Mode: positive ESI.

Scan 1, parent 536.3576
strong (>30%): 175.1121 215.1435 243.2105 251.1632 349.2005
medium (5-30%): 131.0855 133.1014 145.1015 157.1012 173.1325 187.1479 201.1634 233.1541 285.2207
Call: Tentative formulas, best first: C30H50NO7+ (score 0.46, explains 100%). Low-mass fragments fit 173.1325 C13H17+, 157.1012 C12H13+, 145.1015 C11H13+, 133.1014 C10H13+, 131.0855 C10H11+. Retention 5.2 min.

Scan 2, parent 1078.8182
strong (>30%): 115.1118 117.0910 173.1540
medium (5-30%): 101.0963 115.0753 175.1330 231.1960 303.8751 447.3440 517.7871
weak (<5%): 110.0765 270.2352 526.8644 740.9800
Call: Low-mass fragments fit 173.1540 C10H21O2+, 101.0963 C6H13O+. Retention 6.1 min.

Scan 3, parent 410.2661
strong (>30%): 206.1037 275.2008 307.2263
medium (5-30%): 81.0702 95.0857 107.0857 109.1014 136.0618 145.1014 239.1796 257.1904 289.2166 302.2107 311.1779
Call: Tentative formulas, best first: C21H36N3O5+ (score 0.28, explains 86%). Low-mass fragments fit 145.1014 C11H13+, 109.1014 C8H13+, 107.0857 C8H11+, 95.0857 C7H11+, 81.0702 C6H9+. Retention 5.4 min.

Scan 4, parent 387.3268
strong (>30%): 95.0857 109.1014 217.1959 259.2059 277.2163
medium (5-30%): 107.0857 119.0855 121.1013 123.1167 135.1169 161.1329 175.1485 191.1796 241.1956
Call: Best ion formula, uncertain: C26H43O2+. Another ion of the same compound would help confirm this. Confidence 0.59. Retention 5.8 min.
Annotated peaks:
  95.0857 C7H11+
  107.0857 C8H11+
  109.1014 C8H13+
  119.0855 C9H11+
  123.1167 C9H15+
  135.1169 C10H15+
  161.1329 C12H17+
  175.1485 C13H19+
  191.1796 C14H23+
  217.1959 C16H25+
  241.1956 C18H25+
  259.2059 C18H27O+
  277.2163 C18H29O2+

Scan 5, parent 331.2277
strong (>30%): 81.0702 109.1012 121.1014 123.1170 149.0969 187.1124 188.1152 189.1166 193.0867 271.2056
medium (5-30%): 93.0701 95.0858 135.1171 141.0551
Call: Losses from the precursor: C2H4O2 to 271.2056. Low-mass fragments fit 149.0969 C10H13O+, 141.0551 C7H9O3+, 135.1171 C10H15+, 123.1170 C9H15+, 109.1012 C8H13+, 95.0858 C7H11+, 93.0701 C7H9+, 81.0702 C6H9+. Retention 5.4 min.

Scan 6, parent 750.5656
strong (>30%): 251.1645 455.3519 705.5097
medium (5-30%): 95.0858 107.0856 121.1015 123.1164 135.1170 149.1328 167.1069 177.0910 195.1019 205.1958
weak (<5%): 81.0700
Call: Best ion formula, uncertain: C40H81NO9P+. Another ion of the same compound would help confirm this. Confidence 0.59. Retention 6.5 min.
Annotated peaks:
  95.0858 C7H11+
  107.0856 C8H11+
  123.1164 C9H15+
  135.1170 C10H15+
  149.1328 C11H17+
  167.1069 C10H15O2+
  177.0910 C11H13O2+
  195.1019 C11H15O3+
  205.1958 C15H25+
  251.1645 C15H23O3+
  455.3519 C23H52O6P+
  705.5097 C38H74O9P+

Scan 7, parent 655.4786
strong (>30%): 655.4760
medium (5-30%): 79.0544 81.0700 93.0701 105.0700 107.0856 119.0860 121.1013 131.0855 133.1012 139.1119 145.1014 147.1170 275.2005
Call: Tentative formulas, best first: C37H67O9+ (score 0.75, explains 100%). Top candidate: [M+H]+ of C37H66O9. Assuming C37H67O9+: peaks explained: 275.2005 C18H27O2+, 147.1170 C11H15+, 145.1014 C11H13+, 139.1119 C9H15O+, 133.1012 C10H13+, 131.0855 C10H11+, 119.0860 C9H11+, 107.0856 C8H11+, 105.0700 C8H9+, 93.0701 C7H9+, 81.0700 C6H9+, 79.0544 C6H7+. Retention 5.1 min.

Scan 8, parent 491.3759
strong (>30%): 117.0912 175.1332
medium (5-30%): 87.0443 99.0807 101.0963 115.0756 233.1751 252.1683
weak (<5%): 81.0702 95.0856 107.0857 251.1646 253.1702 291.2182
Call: Tentative formulas, best first: C30H51O5+ (score 0.28, explains 85%). Low-mass fragments fit 115.0756 C6H11O2+, 101.0963 C6H13O+, 99.0807 C6H11O+, 87.0443 C4H7O2+. Retention 5.3 min.

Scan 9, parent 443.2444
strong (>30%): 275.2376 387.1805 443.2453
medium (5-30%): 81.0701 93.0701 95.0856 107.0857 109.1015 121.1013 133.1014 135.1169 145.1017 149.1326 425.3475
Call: Best ion formula, uncertain: C26H35O6+. Confidence 0.58. Retention 5.6 min.
Annotated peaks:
  81.0701 C6H9+
  93.0701 C7H9+
  95.0856 C7H11+
  107.0857 C8H11+
  109.1015 C8H13+
  133.1014 C10H13+
  135.1169 C10H15+
  145.1017 C11H13+
  149.1326 C11H17+
  275.2376 C19H31O+
  387.1805 C22H27O6+
  443.2453 C26H35O6+ precursor

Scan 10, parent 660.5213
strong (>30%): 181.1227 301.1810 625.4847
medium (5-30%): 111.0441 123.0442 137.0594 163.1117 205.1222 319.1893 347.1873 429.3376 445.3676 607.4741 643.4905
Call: Ion C40H70NO6+, likely [M+NH4]+ of C40H66O6; structure open. Confidence 0.89. Retention 6.8 min.
Ranked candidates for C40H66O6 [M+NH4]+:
  Cc1c(C)c2c(c(C)c1OCC(=O)CC(CCC(=O)C(C)C)C(=O)O)CCC(C)(CCCC(C)CCCC(C)CCCC(C)C)O2 41%
  not listed 59%
Annotated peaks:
  111.0441 C6H7O2+
  123.0442 C7H7O2+
  137.0594 C8H9O2+
  163.1117 C11H15O+
  181.1227 C11H17O2+
  205.1222 C13H17O2+
  301.1810 C19H25O3+
  319.1893 C19H27O4+
  347.1873 C20H27O5+
  429.3376 C28H45O3+
  445.3676 C29H49O3+
  607.4741 C40H63O4+
  625.4847 C40H65O5+
  643.4905 C40H67O6+

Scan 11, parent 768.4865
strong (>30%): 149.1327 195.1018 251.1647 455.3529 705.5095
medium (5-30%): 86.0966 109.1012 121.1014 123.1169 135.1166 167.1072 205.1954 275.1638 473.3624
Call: [M+NH4]+ of C41H66O12, probably Monactin, CCC1CC2CCC(O2)C(C)C(=O)OC(C)CC2CCC(O2)C(C)C(=O)OC(C)CC2CCC(O2)C(C)C(=O)OC(C)CC2CCC(O2)C(C)C(=O)O1. This scan alone may not settle the call. Confidence 0.81. Retention 5.9 min.
Ranked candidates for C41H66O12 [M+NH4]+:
  Monactin, CCC1CC2CCC(O2)C(C)C(=O)OC(C)CC2CCC(O2)C(C)C(=O)OC(C)CC2CCC(O2)C(C)C(=O)OC(C)CC2CCC(O2)C(C)C(=O)O1 81%
  not listed 19%
Annotated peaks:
  109.1012 C8H13+
  123.1169 C9H15+
  135.1166 C10H15+
  149.1327 C11H17+
  167.1072 C10H15O2+
  195.1018 C11H15O3+
  205.1954 C15H25+
  251.1647 C15H23O3+
  275.1638 C17H23O3+
  455.3529 C30H47O3+
  473.3624 C30H49O4+

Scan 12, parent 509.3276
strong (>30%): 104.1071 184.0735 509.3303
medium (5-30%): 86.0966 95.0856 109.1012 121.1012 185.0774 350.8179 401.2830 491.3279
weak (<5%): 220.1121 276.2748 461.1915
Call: Low-mass fragments fit 109.1012 C8H13+, 104.1071 C5H14NO+, 95.0856 C7H11+, 86.0966 C5H12N+. Retention 5.1 min.

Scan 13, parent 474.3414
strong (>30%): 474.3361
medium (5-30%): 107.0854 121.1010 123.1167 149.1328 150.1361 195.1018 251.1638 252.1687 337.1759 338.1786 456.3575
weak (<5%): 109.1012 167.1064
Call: Low-mass fragments fit 149.1328 C11H17+, 123.1167 C9H15+, 109.1012 C8H13+, 107.0854 C8H11+. Retention 4.9 min.

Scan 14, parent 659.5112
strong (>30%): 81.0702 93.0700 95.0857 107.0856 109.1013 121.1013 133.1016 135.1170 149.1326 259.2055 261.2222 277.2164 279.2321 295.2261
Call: Tentative formulas, best first: C37H71O9+ (score 0.78, explains 100%). Top candidate: [M+H]+ of C37H70O9. Assuming C37H71O9+: assigned ions: 295.2261 C18H31O3+, 279.2321 C18H31O2+, 277.2164 C18H29O2+, 261.2222 C18H29O+, 259.2055 C18H27O+, 149.1326 C11H17+, 135.1170 C10H15+, 133.1016 C10H13+, 109.1013 C8H13+, 107.0856 C8H11+, 95.0857 C7H11+, 93.0700 C7H9+, 81.0702 C6H9+. Retention 5.2 min.

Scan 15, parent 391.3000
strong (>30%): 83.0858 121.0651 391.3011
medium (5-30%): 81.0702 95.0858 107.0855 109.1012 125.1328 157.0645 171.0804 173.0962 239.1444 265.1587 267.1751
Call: Best ion formula, uncertain: C28H39O+. Confidence 0.84. Retention 6.4 min.
Annotated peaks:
  81.0702 C6H9+
  83.0858 C6H11+
  95.0858 C7H11+
  107.0855 C8H11+
  109.1012 C8H13+
  121.0651 C8H9O+
  125.1328 C9H17+
  157.0645 C11H9O+
  171.0804 C12H11O+
  173.0962 C12H13O+
  239.1444 C17H19O+
  265.1587 C19H21O+
  267.1751 C19H23O+
  391.3011 C28H39O+ precursor

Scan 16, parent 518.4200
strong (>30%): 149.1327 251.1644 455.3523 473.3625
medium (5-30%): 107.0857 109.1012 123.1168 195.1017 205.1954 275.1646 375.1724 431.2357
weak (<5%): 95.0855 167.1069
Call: Best ion formula, uncertain: C32H56NO4+. Confidence 0.53. Retention 5.8 min.
Annotated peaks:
  95.0855 C7H11+
  107.0857 C8H11+
  109.1012 C8H13+
  123.1168 C9H15+
  149.1327 C11H17+
  195.1017 C11H15O3+
  205.1954 C15H25+
  251.1644 C15H23O3+
  275.1646 C17H23O3+
  455.3523 C30H47O3+
  473.3625 C30H49O4+

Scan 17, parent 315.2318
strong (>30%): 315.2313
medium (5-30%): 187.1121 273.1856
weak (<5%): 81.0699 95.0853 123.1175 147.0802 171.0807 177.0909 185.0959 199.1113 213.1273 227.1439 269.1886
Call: Ion C21H31O2+, likely [M+H]+ of C21H30O2; structure open. Confidence 0.71. Retention 5.6 min.
Annotated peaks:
  95.0853 C7H11+
  123.1175 C9H15+
  177.0909 C11H13O2+
  185.0959 C13H13O+
  187.1121 C13H15O+
  199.1113 C14H15O+
  213.1273 C15H17O+
  227.1439 C16H19O+
  273.1856 C18H25O2+
  315.2313 C21H31O2+ precursor

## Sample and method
Listed for the study as a whole: Pseudomonas, Bacillus, Melon
Acquired on: Q Exactive
Treatment: Pseudomonas 1606
Material: soil
Title: bacterized plants
Tags: Bacterized plants
